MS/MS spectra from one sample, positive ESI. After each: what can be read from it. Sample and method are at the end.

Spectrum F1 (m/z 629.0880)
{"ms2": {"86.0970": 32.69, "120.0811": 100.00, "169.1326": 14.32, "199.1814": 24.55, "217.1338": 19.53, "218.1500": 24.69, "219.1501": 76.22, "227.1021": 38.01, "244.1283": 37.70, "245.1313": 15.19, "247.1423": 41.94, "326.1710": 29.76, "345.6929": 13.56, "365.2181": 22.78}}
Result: Fragments with one fitting formula: 120.0811 C8H10N+, 86.0970 C5H12N+. Eluted at 4.2 min.

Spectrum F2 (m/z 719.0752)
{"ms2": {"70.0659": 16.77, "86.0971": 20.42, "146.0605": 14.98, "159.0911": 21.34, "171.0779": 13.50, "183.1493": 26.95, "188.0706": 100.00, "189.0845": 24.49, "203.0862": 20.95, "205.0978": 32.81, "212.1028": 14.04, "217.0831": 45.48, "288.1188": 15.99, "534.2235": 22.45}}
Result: Fragments with one fitting formula: 86.0971 C5H12N+, 70.0659 C4H8N+. Eluted at 4.2 min.

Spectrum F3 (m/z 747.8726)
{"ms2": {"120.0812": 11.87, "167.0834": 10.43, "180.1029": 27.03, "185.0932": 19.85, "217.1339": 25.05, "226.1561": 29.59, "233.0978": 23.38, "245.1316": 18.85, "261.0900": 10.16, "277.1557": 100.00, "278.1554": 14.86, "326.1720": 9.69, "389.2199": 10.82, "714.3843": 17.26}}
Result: Fragments with one fitting formula: 120.0812 C8H10N+. Eluted at 4.2 min.

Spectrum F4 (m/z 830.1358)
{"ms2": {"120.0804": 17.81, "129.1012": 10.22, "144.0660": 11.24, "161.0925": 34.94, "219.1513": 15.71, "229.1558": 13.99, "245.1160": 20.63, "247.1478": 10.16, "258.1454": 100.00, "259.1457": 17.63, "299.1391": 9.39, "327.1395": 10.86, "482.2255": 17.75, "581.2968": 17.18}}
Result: Fragments with one fitting formula: 161.0925 C6H13N2O3+, 144.0660 C6H10NO3+, 120.0804 C8H10N+. Eluted at 4.3 min.

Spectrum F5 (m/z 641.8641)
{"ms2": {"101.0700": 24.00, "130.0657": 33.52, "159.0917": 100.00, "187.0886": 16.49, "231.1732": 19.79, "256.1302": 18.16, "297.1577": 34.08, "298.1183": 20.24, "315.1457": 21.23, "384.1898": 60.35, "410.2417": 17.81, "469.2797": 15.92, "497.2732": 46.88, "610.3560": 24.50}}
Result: Fragments with one fitting formula: 159.0917 C10H11N2+, 130.0657 C9H8N+. Eluted at 4.3 min.

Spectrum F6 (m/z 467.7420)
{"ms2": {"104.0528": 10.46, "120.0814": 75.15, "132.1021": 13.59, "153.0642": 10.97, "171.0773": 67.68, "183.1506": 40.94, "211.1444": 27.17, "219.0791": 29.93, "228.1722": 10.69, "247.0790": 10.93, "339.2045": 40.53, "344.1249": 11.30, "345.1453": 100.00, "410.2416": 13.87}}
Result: Fragments with one fitting formula: 120.0814 C8H10N+. Eluted at 4.3 min.

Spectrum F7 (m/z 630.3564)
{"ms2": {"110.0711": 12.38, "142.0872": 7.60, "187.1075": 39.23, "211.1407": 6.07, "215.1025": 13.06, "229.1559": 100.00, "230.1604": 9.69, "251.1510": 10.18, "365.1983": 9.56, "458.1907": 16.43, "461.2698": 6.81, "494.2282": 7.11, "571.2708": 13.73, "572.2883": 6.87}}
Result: Fragments with one fitting formula: 142.0872 C7H12NO2+, 110.0711 C5H8N3+. Eluted at 4.3 min.

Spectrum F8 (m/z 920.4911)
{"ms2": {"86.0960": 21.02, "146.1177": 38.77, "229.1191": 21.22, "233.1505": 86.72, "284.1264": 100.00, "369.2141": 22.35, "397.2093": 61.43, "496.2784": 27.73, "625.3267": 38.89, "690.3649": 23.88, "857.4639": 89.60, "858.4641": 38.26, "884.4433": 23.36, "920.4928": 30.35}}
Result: Fragments with one fitting formula: 86.0960 C5H12N+. Eluted at 4.4 min.

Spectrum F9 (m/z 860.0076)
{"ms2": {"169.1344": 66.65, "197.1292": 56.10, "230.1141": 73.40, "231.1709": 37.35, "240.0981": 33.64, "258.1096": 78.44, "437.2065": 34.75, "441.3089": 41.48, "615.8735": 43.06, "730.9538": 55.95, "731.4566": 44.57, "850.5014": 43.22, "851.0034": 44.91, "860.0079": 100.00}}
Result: Fragments with one fitting formula: 169.1344 C9H17N2O+. Eluted at 4.4 min.

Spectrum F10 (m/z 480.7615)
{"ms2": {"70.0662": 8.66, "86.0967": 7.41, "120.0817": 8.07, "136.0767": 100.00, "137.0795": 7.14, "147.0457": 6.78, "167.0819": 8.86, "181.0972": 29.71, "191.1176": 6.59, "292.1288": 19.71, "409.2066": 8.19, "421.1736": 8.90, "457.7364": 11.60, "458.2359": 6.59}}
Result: Fragments with one fitting formula: 136.0767 C8H10NO+, 120.0817 C8H10N+, 86.0967 C5H12N+, 70.0662 C4H8N+. Eluted at 4.4 min.

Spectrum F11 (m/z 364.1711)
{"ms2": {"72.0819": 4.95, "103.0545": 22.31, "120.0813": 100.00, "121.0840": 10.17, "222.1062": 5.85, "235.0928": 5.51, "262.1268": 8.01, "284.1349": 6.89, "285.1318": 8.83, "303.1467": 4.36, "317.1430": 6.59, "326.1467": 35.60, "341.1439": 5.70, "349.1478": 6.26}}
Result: Fragments with one fitting formula: 120.0813 C8H10N+, 103.0545 C8H7+. Eluted at 4.5 min.

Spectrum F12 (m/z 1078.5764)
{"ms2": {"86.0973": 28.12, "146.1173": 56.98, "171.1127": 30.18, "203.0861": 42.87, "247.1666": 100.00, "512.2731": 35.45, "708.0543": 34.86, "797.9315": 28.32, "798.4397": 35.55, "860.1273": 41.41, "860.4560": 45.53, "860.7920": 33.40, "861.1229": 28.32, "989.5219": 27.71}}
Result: Fragments with one fitting formula: 86.0973 C5H12N+. Eluted at 4.5 min.

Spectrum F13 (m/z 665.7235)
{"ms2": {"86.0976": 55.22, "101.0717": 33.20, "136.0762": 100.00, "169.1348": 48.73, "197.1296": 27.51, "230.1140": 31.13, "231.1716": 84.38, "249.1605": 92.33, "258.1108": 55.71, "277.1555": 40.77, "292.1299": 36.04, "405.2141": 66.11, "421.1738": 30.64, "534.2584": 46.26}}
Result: Fragments with one fitting formula: 169.1348 C9H17N2O+, 101.0717 C4H9N2O+, 86.0976 C5H12N+. Eluted at 4.5 min.

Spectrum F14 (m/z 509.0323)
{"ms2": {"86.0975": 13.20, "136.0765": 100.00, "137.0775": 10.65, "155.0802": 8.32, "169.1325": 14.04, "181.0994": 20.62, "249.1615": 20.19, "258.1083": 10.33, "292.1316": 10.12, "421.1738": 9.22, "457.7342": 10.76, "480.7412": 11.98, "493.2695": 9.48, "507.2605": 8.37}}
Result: Fragments with one fitting formula: 136.0765 C8H10NO+, 86.0975 C5H12N+. Eluted at 4.5 min.

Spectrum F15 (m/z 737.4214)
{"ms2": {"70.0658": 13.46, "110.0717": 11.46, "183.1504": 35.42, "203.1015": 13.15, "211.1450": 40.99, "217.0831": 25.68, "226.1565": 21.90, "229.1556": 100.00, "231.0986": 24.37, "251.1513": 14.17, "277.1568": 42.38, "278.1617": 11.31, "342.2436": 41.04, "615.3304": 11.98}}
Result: Fragments with one fitting formula: 70.0658 C4H8N+. Eluted at 4.5 min.

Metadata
Organism or sample type: Mus musculus
Mass spectrometer: impact
Run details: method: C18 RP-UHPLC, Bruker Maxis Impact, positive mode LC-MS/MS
